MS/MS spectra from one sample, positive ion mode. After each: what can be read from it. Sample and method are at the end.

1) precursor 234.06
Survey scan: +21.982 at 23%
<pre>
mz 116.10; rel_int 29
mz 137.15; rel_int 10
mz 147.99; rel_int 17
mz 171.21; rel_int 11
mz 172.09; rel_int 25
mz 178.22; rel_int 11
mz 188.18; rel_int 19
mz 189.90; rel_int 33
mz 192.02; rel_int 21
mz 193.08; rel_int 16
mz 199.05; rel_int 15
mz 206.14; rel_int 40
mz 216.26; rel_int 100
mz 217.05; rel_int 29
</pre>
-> Tentative composition C8H12NO7+. This ion alone may not settle the call. Retention 486 s. CE 35.

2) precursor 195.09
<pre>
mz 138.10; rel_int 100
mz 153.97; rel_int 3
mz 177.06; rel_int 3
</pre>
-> Tentative composition C8H11N4O2+. This scan alone may not settle the call. Retention 668 s. CE 35.

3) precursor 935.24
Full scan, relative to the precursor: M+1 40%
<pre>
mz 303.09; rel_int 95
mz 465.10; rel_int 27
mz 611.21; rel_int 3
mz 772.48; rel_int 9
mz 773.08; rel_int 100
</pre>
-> Tentative composition C42H47O24+. Retention 1049 s. CE 35.
Chance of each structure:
0.16 COc1cc(C=CC(=O)OCC2OC(OC3C(Oc4c(-c5ccc(O)c(O)c5)oc5cc(OC6OC(CO)C(O)C(O)C6O)cc(O)c5c4=O)OCC(O)C3O)C(O)C(O)C2O)ccc1O as [M+H]+
0.05 COc1cc(C=CC(=O)OC2C(OC3C(Oc4c(-c5ccc(O)c(O)c5)oc5cc(OC6OC(CO)C(O)C(O)C6O)cc(O)c5c4=O)OC(CO)C(O)C3O)OCC(O)C2O)ccc1O as [M+H]+
0.03 O=C(C=Cc1ccc(O)cc1)OC1C(O)C(CO)OC(OC2C(Oc3cc4c(OC5OC(CO)C(O)C(O)C5O)cc(O)cc4[o+]c3-c3cc(O)c(O)c(O)c3)OC(CO)C(O)C2O)C1O as [M]+
0.76 none of these

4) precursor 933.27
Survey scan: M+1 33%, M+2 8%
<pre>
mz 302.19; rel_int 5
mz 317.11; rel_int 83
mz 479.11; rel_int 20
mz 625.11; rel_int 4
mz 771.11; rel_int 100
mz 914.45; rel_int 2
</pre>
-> Tentative composition C43H49O23+. Retention 1222 s. CE 35.

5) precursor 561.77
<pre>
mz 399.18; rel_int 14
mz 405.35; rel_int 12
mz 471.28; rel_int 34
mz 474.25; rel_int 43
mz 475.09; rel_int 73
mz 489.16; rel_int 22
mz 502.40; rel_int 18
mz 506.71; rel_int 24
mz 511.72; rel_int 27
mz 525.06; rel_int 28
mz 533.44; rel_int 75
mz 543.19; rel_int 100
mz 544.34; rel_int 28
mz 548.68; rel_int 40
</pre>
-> Likely multiply charged ion. This ion alone may not settle the call. Retention 1250 s. CE 35.

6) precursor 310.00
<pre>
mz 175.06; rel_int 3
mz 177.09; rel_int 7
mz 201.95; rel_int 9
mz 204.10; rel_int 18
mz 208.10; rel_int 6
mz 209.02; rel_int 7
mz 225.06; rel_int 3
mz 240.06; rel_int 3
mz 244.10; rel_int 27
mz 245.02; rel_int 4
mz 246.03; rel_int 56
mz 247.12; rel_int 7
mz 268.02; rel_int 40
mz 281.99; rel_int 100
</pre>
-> Likely inorganic or metal-containing ion. This scan alone may not settle the call. Retention 1845 s. CE 35.

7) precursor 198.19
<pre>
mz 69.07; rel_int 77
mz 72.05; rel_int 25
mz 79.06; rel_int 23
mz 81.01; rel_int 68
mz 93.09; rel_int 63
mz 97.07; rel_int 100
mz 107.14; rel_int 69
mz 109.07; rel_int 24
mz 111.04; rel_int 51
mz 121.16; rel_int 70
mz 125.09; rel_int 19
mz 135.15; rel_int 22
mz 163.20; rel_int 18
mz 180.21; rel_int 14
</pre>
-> Tentative composition C12H24NO+. Retention 1848 s. CE 35.

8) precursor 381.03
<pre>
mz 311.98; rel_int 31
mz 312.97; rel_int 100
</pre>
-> Likely inorganic or metal-containing ion. This scan alone may not settle the call. Retention 1870 s. CE 35.

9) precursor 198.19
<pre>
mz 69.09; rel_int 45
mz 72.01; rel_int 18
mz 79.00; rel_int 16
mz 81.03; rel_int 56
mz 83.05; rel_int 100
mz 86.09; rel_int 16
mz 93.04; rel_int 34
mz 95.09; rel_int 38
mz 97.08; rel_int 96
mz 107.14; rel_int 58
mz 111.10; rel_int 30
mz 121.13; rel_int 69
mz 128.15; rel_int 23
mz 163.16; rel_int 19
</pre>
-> Tentative composition C12H24NO+. Retention 1922 s. CE 35.

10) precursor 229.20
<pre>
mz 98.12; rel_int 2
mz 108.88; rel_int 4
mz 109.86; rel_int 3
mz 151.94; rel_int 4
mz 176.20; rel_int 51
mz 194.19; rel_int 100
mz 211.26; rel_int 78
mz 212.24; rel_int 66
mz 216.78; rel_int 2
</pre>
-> Tentative composition C13H26NO2+. The selected precursor is its M+1 isotope peak. Retention 1979 s. CE 35.

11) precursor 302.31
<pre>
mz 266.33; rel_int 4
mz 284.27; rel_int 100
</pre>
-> Tentative composition C18H40NO2+. Retention 2007 s. CE 35.
Chance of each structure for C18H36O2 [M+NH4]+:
0.20 stearic acid, CCCCCCCCCCCCCCCCCC(=O)O
0.80 none of these

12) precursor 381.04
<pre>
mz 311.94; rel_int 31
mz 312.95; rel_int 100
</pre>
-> Likely inorganic or metal-containing ion. Retention 2196 s. CE 35.

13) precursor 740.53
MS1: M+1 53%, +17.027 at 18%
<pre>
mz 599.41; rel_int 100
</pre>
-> A weak lead: PE 34:1, C39H76NO8P, [M+Na]+. This ion alone may not settle the call. Retention 2203 s. CE 35.

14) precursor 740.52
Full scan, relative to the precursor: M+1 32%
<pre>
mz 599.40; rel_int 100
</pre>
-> A weak lead: PE 34:1, C39H76NO8P, [M+Na]+. This ion alone may not settle the call. Retention 2205 s. CE 35.

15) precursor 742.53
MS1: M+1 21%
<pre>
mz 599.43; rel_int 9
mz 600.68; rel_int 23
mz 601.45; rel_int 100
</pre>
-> Tentative composition C41H77NO8P+. This scan alone may not settle the call. Retention 2348 s. CE 35.

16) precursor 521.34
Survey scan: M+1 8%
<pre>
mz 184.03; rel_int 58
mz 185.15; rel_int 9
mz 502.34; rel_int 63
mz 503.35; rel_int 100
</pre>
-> Tentative composition C26H51NO7P+. The selected precursor is its M+1 isotope peak. Retention 2381 s. CE 35.

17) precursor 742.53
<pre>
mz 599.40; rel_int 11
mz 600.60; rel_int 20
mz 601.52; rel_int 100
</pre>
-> Tentative composition C41H77NO8P+. Retention 2404 s. CE 35.

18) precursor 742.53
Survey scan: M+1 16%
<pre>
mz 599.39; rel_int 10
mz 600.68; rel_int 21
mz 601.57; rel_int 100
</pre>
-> Tentative composition C41H77NO8P+. This scan alone may not settle the call. Retention 2482 s. CE 35.

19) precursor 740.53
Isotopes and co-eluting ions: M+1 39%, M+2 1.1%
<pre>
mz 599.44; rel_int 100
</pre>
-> A weak lead: PE 34:1, C39H76NO8P, [M+Na]+. This ion alone may not settle the call. Retention 2511 s. CE 35.

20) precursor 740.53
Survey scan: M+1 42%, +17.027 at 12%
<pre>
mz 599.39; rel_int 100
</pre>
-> Probably PE 34:1, C39H76NO8P, as [M+Na]+. This ion alone may not settle the call. Retention 2522 s. CE 35.

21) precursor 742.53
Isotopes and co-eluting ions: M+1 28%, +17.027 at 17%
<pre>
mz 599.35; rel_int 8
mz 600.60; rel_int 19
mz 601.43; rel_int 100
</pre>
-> Tentative composition C41H77NO8P+. This scan alone may not settle the call. Retention 2533 s. CE 35.

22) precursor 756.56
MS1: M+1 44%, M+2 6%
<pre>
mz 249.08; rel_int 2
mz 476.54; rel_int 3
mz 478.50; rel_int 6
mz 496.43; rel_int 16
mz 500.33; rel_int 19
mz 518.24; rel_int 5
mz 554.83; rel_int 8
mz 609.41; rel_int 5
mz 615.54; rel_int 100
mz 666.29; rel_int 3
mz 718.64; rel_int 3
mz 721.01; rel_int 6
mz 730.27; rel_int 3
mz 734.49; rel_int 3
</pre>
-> Tentative composition C42H79NO8P+. Retention 2621 s. CE 35.

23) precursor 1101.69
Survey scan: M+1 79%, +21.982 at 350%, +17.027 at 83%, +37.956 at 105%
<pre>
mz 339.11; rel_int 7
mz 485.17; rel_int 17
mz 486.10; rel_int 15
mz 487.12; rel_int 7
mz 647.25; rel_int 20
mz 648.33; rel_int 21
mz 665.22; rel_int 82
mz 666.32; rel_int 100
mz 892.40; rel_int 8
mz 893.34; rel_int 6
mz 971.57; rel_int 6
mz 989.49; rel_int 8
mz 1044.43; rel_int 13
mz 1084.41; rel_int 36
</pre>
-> Tentatively Aureobasidin A, CCC(C)C1NC(=O)C2CCCN2C(=O)C(Cc2ccccc2)N(C)C(=O)C(Cc2ccccc2)NC(=O)C(C(C)C)N(C)C(=O)C(C(C)CC)OC(=O)C(C(C)(C)O)N(C)C(=O)C(CC(C)C)NC(=O)C(C(C)C)N(C)C1=O or a related isomer (C60H92N8O11, [M+H]+). Retention 3040 s. CE 35.

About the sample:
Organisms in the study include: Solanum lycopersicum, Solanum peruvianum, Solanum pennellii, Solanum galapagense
Mass spectrometer: LTQ-FT (Thermo Fisher Scientific)
This injection: organism: Solanum peruvianum; tissue: fruit; cultivar: LA0372
Title: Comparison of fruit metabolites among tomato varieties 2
